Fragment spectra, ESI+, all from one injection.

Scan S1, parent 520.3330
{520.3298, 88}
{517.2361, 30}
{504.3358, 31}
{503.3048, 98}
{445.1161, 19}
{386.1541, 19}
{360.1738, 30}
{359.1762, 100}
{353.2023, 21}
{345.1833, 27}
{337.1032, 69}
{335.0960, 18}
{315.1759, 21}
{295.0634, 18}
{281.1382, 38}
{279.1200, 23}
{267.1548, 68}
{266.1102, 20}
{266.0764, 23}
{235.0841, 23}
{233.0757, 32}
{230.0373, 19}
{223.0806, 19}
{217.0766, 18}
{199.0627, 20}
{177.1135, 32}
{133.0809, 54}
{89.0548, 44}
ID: The ion is C22H50NO12+. A better scan would help confirm this. Eluted at 2.6 min.

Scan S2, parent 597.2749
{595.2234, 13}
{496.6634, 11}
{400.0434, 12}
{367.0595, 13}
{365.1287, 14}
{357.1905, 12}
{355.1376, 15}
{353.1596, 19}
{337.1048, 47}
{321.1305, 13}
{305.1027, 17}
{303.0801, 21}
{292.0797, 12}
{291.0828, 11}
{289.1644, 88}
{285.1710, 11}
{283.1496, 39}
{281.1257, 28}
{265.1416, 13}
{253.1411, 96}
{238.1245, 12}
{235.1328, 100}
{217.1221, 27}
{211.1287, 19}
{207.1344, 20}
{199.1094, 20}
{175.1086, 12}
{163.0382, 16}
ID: C26H45O15+; most likely C26H44O15 as [M+H]+. No structure assigned. A better scan would help confirm this. Eluted at 2.6 min.
Fragment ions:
- m/z 163.0382 C9H7O3+
- m/z 199.1094 C14H15O+
- m/z 217.1221 C14H17O2+
- m/z 235.1328 C14H19O3+
- m/z 253.1411 C14H21O4+
- m/z 265.1416 C15H21O4+
- m/z 283.1496 C22H19+
- m/z 285.1710 C15H25O5+
- m/z 289.1644 C14H25O6+
- m/z 291.0828 C15H15O6+
- m/z 305.1027 C16H17O6+
- m/z 321.1305 C17H21O6+
- m/z 357.1905 C18H29O7+
- m/z 365.1287 C11H25O13+

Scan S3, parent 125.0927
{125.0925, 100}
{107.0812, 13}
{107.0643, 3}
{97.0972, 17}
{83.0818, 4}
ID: Tentative composition C6H14NaO+. A better scan would help confirm this. Eluted at 2.6 min.

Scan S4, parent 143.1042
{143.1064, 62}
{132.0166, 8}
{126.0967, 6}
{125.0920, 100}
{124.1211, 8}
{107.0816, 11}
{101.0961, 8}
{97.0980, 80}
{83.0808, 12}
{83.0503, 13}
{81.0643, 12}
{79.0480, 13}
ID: Losses from the precursor: H2O to 125.0920, 2 H2O to 107.0816, CH2O2 to 97.0980. Eluted at 2.6 min.

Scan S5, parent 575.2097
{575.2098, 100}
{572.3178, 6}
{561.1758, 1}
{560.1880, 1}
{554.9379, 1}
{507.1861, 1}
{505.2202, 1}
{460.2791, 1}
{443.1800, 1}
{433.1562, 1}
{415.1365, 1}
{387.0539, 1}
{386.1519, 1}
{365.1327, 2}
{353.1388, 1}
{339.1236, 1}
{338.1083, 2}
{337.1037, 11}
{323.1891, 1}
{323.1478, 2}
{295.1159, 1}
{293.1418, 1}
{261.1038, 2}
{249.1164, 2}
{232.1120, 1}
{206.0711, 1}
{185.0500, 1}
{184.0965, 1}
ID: Tentative composition C27H36NaO12+. A better scan would help confirm this. Eluted at 2.6 min.
Fragment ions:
- m/z 337.1037 C18H18NaO5+
- m/z 365.1327 C20H22NaO5+
- m/z 575.2098 precursor

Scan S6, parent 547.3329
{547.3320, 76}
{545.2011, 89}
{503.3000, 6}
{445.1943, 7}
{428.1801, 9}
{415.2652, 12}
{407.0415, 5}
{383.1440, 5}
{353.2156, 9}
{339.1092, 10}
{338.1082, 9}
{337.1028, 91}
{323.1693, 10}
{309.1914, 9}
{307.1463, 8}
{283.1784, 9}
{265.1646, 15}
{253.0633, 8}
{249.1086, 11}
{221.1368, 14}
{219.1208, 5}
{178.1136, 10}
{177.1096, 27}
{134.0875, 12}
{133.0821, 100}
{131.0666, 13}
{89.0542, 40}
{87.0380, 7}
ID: The ion is C24H51O13+. Some main peaks are unassigned, so the spectrum may be mixed. Eluted at 2.6 min.

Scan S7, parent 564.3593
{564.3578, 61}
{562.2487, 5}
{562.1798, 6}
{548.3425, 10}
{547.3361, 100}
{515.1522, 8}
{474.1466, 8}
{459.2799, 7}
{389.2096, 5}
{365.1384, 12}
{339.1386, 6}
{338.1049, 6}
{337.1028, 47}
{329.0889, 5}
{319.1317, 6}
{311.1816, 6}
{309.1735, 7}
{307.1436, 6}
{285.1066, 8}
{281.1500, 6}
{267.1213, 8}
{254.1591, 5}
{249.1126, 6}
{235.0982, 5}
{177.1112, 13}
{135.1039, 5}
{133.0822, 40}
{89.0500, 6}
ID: The ion is C24H54NO13+. A better scan would help confirm this. Eluted at 2.6 min.

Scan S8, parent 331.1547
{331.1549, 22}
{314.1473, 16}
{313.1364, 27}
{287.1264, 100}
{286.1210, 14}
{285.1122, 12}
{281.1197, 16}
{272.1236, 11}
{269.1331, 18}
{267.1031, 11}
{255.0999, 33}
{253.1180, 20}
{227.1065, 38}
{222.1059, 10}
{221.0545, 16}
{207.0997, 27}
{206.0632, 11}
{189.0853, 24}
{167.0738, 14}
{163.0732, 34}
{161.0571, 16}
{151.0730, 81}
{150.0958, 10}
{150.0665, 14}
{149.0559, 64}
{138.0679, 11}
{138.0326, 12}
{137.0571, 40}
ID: C19H23O5+; most likely C19H22O5 as [M+H]+. No structure assigned. Eluted at 2.6 min.
Fragment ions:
- m/z 151.0730 C9H11O2+
- m/z 163.0732 C10H11O2+
- m/z 207.0997 C12H15O3+
- m/z 227.1065 C15H15O2+
- m/z 255.0999 C16H15O3+ (C3H8O2 lost)
- m/z 267.1031 C17H15O3+ (C2H8O2 lost)
- m/z 285.1122 C17H17O4+ (C2H6O lost)
- m/z 287.1264 C17H19O4+ (C2H4O lost)
- m/z 331.1549 precursor

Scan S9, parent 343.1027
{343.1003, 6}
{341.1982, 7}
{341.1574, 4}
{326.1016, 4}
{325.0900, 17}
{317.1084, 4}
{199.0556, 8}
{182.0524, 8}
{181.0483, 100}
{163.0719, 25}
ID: The ion is C15H19O9+. A better scan would help confirm this. Eluted at 2.6 min.
Candidates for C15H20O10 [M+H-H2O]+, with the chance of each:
- COc1cc(C(=O)OCC2OC(O)C(O)C(O)C2O)cc(OC)c1O: 27%
- Benzoic acid + 1O, 2MeO, O-Hex, COc1cc(C(=O)OC2OC(CO)C(O)C(O)C2O)cc(OC)c1O: 6%
- none of these: 67%
Fragment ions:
- m/z 181.0483 C9H9O4+
- m/z 325.0900 C15H17O8+ (H2O lost)
- m/z 343.1003 precursor

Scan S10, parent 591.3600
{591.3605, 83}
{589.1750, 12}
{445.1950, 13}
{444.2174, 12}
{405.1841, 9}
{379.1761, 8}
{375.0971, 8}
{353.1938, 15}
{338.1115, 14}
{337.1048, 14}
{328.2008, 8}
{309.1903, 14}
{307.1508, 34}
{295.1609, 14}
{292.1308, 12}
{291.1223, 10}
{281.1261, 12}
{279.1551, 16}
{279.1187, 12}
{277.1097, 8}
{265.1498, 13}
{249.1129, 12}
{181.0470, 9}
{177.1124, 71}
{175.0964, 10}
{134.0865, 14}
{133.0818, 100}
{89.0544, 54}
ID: The ion is C26H55O14+. A better scan would help confirm this. Eluted at 2.6 min.

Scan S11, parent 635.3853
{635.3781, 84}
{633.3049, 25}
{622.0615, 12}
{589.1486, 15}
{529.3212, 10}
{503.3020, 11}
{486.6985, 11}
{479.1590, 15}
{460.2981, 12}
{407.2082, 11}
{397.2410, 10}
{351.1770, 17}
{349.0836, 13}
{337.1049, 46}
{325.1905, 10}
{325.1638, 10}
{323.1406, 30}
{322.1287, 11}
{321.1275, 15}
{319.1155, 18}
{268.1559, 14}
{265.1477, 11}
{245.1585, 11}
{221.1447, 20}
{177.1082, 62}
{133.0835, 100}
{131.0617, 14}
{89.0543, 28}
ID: Tentative composition C28H59O15+. A better scan would help confirm this. Some main peaks are unassigned, so the spectrum may be mixed. Eluted at 2.7 min.

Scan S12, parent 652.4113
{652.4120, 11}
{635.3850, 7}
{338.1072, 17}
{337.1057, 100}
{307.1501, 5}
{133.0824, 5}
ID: Tentative composition C28H62NO15+. Eluted at 2.7 min.

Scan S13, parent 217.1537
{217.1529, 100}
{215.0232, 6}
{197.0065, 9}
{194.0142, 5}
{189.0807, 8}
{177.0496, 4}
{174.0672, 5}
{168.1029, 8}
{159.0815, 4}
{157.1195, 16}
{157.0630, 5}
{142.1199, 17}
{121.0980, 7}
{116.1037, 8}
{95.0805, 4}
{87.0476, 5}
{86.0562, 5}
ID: Tentative composition C10H21N2O3+. A better scan would help confirm this. Eluted at 2.7 min.

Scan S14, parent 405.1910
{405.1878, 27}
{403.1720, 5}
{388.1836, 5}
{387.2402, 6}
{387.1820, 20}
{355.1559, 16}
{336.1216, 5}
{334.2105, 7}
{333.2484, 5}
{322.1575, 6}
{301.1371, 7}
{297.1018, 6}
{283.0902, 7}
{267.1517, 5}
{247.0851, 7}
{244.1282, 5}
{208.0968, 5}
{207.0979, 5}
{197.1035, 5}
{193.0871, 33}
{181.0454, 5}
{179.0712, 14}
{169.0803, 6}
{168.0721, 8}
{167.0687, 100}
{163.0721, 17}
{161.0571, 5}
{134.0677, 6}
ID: C22H29O7+; most likely C22H28O7 as [M+H]+. No structure assigned. Eluted at 2.7 min.
Candidates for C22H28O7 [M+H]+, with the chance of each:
- COc1cc(CCC(=O)CC(O)CCc2cc(OC)c(O)c(OC)c2)ccc1O: 14%
- none of these: 86%
Fragment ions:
- m/z 167.0687 C9H11O3+
- m/z 179.0712 C10H11O3+
- m/z 193.0871 C11H13O3+
- m/z 355.1559 C21H23O5+ (CH6O2 lost)
- m/z 387.1820 C22H27O6+ (H2O lost)
- m/z 405.1878 precursor

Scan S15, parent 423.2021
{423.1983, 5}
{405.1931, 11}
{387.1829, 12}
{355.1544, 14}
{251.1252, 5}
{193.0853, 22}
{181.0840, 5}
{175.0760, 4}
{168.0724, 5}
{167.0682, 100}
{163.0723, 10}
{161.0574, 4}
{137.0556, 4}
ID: [M+H]+ of C22H30O8; best candidate, uncertain: 5,5'-Dimethoxysecoisolariciresinol, COc1cc(CC(CO)C(CO)Cc2cc(OC)c(O)c(OC)c2)cc(OC)c1O. Eluted at 2.7 min.
Candidates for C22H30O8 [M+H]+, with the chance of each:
- 5,5'-Dimethoxysecoisolariciresinol, COc1cc(CC(CO)C(CO)Cc2cc(OC)c(O)c(OC)c2)cc(OC)c1O: 58%
- none of these: 42%
Fragment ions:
- m/z 161.0574 C10H9O2+
- m/z 167.0682 C9H11O3+
- m/z 175.0760 C11H11O2+
- m/z 181.0840 C10H13O3+
- m/z 193.0853 C11H13O3+
- m/z 251.1252 C14H19O4+
- m/z 355.1544 C21H23O5+ (CH8O3 lost)
- m/z 405.1931 C22H29O7+ (H2O lost)
- m/z 423.1983 precursor

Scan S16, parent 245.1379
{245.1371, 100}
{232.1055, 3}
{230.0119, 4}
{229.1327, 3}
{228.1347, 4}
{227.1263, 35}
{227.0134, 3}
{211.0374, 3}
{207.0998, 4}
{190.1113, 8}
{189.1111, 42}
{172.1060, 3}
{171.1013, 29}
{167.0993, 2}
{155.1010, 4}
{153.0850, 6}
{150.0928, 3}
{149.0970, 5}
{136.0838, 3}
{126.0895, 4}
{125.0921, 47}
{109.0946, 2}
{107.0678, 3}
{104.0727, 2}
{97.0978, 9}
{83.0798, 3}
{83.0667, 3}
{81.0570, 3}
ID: Tentative composition C12H21O5+. A better scan would help confirm this. Eluted at 2.7 min.
Fragment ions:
- m/z 149.0970 C10H13O+ (C2H8O4 lost)
- m/z 171.1013 C9H15O3+ (C3H6O2 lost)
- m/z 189.1111 C9H17O4+ (C3H4O lost)
- m/z 227.1263 C12H19O4+ (H2O lost)
- m/z 245.1371 precursor

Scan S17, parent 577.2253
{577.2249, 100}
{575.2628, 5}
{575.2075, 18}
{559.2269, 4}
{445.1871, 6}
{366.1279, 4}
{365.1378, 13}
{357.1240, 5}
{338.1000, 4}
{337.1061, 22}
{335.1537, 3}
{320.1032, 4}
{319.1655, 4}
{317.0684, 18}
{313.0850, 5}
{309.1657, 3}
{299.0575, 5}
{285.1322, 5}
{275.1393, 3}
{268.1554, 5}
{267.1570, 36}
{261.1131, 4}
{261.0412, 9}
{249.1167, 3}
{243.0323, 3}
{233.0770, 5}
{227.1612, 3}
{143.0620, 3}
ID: Tentative composition C27H38NaO12+. This ion alone may not settle the call. Eluted at 2.7 min.
Fragment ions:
- m/z 233.0770 C11H14NaO4+
- m/z 243.0323 C6H11O10+
- m/z 261.1131 C15H17O4+
- m/z 317.0684 C9H17O12+
- m/z 319.1655 C20H24NaO2+
- m/z 445.1871 C24H29O8+
- m/z 577.2249 precursor

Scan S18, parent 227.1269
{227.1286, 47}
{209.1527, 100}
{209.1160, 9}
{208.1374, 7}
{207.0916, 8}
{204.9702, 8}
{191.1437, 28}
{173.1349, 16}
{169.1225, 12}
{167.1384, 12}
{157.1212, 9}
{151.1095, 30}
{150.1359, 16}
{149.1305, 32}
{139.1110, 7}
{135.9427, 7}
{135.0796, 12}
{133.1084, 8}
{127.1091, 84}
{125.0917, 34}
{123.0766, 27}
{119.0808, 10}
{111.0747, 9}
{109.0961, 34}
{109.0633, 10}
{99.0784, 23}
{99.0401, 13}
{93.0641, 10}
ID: Tentative composition C12H19O4+. A better scan would help confirm this. Some main peaks are unassigned, so the spectrum may be mixed. Eluted at 2.7 min.

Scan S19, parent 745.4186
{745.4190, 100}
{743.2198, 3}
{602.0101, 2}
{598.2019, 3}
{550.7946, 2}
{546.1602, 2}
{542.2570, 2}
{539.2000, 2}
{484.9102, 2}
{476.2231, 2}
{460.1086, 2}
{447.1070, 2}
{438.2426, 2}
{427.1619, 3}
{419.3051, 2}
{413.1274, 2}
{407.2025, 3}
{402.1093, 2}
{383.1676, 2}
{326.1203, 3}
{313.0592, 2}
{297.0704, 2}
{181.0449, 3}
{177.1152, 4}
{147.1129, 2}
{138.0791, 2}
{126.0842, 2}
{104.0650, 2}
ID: The ion is C32H66NaO17+. This ion alone may not settle the call. Eluted at 2.8 min.

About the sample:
Sample origin: Homo sapiens
MS platform: maXis
Sample: clinical group: healthy; material: skin
Project: DrugMetabolism
